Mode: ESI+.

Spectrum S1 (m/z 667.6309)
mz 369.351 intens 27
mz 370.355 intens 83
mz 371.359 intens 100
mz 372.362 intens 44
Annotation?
Best ion formula, uncertain: C46H81O2+. What was isolated is the M+2 isotope of that ion. tR 627 s.

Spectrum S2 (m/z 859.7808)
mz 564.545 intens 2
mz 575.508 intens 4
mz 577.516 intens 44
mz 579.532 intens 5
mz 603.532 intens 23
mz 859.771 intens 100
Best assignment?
Best ion formula, uncertain: C55H103O6+. This scan alone may not settle the call. tR 635 s.

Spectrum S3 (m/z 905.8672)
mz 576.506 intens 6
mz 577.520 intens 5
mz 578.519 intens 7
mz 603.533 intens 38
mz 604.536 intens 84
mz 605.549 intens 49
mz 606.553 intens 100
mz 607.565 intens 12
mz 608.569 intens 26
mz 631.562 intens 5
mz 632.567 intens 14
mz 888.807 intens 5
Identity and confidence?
Best ion formula, uncertain: C57H113N2O5+. Another ion of the same compound would help confirm this. tR 651 s.

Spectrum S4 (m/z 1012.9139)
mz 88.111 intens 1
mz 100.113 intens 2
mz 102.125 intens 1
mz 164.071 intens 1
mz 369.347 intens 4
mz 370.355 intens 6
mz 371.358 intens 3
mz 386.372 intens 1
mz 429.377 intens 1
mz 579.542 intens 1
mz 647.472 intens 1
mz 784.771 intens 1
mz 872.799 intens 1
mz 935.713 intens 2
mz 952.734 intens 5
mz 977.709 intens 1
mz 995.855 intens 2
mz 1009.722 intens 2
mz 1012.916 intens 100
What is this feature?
Low-mass fragments fit 100.113 C6H14N+, 88.111 C5H14N+. Formula: undetermined. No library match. tR 652 s.

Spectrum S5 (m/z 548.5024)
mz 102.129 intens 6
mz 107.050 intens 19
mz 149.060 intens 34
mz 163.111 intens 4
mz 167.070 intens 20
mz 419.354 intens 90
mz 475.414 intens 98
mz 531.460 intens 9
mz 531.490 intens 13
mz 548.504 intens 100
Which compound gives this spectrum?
[M+NH4]+ of C35H62O3; probably Irganox 1076, CCCCCCCCCCCCCCCCCCOC(=O)CCc1cc(C(C)(C)C)c(O)c(C(C)(C)C)c1 or a near isomer. Confidence 0.85. tR 666 s.
Structure candidates for C35H62O3 [M+NH4]+, most likely first: Irganox 1076, CCCCCCCCCCCCCCCCCCOC(=O)CCc1cc(C(C)(C)C)c(O)c(C(C)(C)C)c1 44% | octadecyl 3-(2,3-ditert-butyl-4-hydroxyphenyl)propanoate, CCCCCCCCCCCCCCCCCCOC(=O)CCc1ccc(O)c(C(C)(C)C)c1C(C)(C)C 3% | none of these 53%
Fragment ions: 107.050 C7H7O+ | 149.060 C9H9O2+ | 167.070 C9H11O3+ | 419.354 C27H47O3+ | 475.414 C31H55O3+ (C4H11N lost) | 548.504 precursor

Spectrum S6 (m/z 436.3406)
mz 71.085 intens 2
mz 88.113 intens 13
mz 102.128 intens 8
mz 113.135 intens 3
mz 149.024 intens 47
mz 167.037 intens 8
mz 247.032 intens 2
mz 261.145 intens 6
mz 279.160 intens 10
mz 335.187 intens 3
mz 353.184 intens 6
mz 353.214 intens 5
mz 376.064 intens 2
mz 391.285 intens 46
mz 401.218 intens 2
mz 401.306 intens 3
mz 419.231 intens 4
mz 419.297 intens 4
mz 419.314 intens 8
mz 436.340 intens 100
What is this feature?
Best ion formula, uncertain: C26H46NO4+. Likely class: Benzene and substituted derivatives. This scan alone may not settle the call. Confidence 0.89. tR 669 s.
Fragment ions: 149.024 C8H5O3+ | 279.160 C16H23O4+ | 391.285 C24H39O4+ (C2H7N lost) | 401.306 C26H41O3+ (H2O + NH3 lost) | 419.314 C26H43O4+ (NH3 lost) | 436.340 precursor

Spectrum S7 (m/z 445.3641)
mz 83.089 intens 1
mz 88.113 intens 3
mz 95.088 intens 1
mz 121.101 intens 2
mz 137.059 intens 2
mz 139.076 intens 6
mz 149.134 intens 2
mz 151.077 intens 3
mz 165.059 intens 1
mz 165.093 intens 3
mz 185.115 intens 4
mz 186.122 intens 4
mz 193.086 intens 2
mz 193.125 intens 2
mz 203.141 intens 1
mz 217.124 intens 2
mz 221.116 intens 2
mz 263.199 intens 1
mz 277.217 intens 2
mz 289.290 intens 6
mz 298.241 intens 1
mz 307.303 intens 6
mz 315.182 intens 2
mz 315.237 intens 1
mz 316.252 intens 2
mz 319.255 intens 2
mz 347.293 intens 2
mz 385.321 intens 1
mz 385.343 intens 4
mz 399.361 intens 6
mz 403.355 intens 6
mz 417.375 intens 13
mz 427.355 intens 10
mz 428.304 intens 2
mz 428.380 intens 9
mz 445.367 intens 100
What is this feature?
Losses from the precursor: H2O to 427.355, C2H2O to 403.355, C2H4O2 to 385.343. Low-mass fragments fit 139.076 C8H11O2+, 121.101 C9H13+, 88.113 C5H14N+. Formula: undetermined. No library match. tR 689 s.

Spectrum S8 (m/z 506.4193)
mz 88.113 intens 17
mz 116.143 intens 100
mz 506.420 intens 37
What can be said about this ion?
Tentative formulas, best first: C31H56NO4+, score 0.80. Under C31H56NO4+: fragment formulas: 116.143 C7H18N+, 88.113 C5H14N+. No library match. tR 706 s.

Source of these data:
Run type: pooled QC
Method: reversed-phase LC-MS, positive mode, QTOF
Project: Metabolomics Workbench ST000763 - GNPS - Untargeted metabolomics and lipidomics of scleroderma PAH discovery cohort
